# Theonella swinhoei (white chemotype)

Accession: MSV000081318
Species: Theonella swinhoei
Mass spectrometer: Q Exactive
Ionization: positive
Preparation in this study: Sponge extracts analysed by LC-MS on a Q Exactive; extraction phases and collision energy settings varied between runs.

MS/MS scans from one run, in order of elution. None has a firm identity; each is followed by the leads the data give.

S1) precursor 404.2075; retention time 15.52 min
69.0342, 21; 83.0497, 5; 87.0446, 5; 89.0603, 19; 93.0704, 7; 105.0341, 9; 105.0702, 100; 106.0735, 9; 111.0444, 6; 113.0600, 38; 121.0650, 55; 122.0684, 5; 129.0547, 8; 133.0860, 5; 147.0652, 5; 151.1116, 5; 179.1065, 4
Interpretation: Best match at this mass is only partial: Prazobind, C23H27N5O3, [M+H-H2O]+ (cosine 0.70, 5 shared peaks). Low-mass fragments fit 113.0600 C6H9O2+, 105.0702 C8H9+, 69.0342 C4H5O+.

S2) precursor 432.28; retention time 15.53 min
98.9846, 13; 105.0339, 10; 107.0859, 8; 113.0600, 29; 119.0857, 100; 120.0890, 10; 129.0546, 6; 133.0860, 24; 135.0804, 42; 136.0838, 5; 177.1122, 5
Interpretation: Low-mass fragments fit 119.0857 C9H11+, 113.0600 C6H9O2+, 107.0859 C8H11+.

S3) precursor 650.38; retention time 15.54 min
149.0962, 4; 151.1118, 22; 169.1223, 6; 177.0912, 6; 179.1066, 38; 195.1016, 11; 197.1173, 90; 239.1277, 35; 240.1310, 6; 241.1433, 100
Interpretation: Unknown.

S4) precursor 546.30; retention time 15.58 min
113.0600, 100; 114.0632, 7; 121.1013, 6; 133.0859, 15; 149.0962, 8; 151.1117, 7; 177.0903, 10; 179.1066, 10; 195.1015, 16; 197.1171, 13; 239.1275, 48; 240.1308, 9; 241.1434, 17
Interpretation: Low-mass fragments fit 121.1013 C9H13+, 113.0600 C6H9O2+.

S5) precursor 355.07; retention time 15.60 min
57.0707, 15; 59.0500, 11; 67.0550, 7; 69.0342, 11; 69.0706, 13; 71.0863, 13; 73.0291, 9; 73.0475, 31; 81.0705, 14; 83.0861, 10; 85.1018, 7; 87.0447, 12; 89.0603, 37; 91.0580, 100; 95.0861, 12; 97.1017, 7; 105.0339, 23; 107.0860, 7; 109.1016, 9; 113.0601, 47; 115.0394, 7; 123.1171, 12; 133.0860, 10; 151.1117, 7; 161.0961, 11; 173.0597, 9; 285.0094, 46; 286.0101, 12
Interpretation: Low-mass fragments fit 113.0601 C6H9O2+, 89.0603 C4H9O2+, 57.0707 C4H9+. Often a marker: 89.0603 (polyethylene glycol unit); isomers are possible.

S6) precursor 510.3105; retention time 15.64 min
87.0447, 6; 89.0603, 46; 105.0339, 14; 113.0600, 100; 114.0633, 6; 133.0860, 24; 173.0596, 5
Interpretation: Low-mass fragments fit 113.0600 C6H9O2+, 89.0603 C4H9O2+, 87.0447 C4H7O2+. Often a marker: 89.0603 (polyethylene glycol unit); isomers are possible.

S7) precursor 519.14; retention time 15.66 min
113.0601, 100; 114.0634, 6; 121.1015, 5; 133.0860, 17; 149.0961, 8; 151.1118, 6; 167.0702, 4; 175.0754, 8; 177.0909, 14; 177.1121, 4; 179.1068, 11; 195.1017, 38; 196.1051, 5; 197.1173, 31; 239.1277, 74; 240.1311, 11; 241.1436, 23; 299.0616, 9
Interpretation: Reads as metal adduct ion. This scan alone may not settle the call. Estimated probability 0.77.

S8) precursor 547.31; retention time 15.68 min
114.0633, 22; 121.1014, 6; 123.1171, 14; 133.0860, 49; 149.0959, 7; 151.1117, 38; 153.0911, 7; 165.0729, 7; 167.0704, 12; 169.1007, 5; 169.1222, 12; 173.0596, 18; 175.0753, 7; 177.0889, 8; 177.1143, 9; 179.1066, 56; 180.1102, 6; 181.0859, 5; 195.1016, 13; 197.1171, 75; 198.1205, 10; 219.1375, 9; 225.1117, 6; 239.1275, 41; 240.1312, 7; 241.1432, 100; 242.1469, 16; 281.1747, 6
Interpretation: Low-mass fragments fit 123.1171 C9H15+, 121.1014 C9H13+.

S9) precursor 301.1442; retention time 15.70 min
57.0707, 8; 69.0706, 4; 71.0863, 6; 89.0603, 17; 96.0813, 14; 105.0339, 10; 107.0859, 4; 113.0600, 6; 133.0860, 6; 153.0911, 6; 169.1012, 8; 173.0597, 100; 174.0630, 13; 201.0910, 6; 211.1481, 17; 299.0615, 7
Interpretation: Low-mass fragments fit 96.0813 C6H10N+, 89.0603 C4H9O2+, 57.0707 C4H9+. Often a marker: 89.0603 (polyethylene glycol unit); isomers are possible.

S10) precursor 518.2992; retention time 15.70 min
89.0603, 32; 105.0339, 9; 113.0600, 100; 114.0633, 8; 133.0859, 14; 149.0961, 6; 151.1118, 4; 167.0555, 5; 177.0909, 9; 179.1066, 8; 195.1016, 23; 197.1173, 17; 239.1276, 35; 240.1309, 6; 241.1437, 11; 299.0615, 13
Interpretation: Low-mass fragments fit 113.0600 C6H9O2+, 89.0603 C4H9O2+. Often a marker: 89.0603 (polyethylene glycol unit); isomers are possible.

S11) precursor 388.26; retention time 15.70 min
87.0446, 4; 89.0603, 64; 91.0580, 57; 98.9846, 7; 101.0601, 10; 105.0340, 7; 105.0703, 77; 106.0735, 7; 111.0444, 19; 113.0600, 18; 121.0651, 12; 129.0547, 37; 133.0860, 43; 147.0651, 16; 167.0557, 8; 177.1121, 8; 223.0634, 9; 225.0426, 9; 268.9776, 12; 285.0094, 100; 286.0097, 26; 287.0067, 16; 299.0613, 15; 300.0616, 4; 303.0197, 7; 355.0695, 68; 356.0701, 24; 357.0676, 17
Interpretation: Low-mass fragments fit 111.0444 C6H7O2+, 105.0703 C8H9+, 89.0603 C4H9O2+. Often a marker: 89.0603 (polyethylene glycol unit); isomers are possible.

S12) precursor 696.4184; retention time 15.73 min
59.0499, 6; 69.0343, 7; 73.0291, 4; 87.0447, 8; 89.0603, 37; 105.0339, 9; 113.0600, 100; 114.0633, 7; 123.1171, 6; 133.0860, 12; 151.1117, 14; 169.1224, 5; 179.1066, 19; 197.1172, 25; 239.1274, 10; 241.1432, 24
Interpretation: Low-mass fragments fit 113.0600 C6H9O2+, 89.0603 C4H9O2+, 87.0447 C4H7O2+. Often a marker: 89.0603 (polyethylene glycol unit); isomers are possible.

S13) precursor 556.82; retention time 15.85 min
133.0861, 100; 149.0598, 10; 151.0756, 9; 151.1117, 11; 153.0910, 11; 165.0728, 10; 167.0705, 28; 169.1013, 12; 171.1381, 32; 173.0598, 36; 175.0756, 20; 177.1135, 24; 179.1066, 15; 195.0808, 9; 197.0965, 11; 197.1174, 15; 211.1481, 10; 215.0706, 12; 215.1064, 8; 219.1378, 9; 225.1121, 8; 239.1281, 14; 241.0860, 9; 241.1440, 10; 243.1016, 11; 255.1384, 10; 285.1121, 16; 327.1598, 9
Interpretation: Low-mass fragments fit 169.1013 C13H13+.

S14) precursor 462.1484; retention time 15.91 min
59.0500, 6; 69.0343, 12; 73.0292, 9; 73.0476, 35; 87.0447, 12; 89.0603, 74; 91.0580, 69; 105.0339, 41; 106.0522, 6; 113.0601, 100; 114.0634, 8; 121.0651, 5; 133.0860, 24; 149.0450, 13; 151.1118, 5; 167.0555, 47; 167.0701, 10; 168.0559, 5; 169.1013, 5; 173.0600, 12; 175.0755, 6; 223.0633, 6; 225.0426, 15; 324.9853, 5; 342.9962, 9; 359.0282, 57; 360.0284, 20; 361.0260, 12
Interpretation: Low-mass fragments fit 113.0601 C6H9O2+, 89.0603 C4H9O2+, 87.0447 C4H7O2+. Often a marker: 89.0603 (polyethylene glycol unit); isomers are possible.

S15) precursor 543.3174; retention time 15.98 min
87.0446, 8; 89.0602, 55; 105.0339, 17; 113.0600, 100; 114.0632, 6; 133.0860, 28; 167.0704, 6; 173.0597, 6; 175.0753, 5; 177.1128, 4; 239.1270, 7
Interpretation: Low-mass fragments fit 113.0600 C6H9O2+, 89.0602 C4H9O2+, 87.0446 C4H7O2+. Often a marker: 89.0602 (polyethylene glycol unit); isomers are possible.

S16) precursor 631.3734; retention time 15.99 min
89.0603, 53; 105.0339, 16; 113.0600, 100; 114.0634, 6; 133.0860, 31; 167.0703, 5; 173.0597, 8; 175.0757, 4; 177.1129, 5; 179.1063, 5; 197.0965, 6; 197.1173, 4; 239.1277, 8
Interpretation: Low-mass fragments fit 113.0600 C6H9O2+, 89.0603 C4H9O2+. Often a marker: 89.0603 (polyethylene glycol unit); isomers are possible.

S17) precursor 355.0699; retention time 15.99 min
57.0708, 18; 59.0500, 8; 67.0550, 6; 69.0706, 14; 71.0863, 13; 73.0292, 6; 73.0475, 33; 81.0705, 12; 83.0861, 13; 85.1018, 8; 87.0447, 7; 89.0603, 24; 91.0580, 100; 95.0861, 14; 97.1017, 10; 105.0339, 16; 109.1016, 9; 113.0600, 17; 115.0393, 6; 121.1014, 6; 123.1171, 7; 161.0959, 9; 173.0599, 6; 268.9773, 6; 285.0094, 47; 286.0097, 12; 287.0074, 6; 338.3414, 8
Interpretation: Reads as siloxane background ion. Estimated probability 0.95.

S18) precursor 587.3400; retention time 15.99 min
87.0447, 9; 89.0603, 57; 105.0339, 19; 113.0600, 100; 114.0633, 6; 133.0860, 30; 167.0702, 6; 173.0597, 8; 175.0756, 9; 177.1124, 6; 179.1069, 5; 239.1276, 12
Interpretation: Low-mass fragments fit 113.0600 C6H9O2+, 89.0603 C4H9O2+, 87.0447 C4H7O2+. Often a marker: 89.0603 (polyethylene glycol unit); isomers are possible.

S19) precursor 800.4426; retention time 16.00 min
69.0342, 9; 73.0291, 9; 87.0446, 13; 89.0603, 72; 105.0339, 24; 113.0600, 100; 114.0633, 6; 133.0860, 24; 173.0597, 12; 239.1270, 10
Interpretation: Low-mass fragments fit 113.0600 C6H9O2+, 89.0603 C4H9O2+, 87.0446 C4H7O2+. Often a marker: 89.0603 (polyethylene glycol unit); isomers are possible.
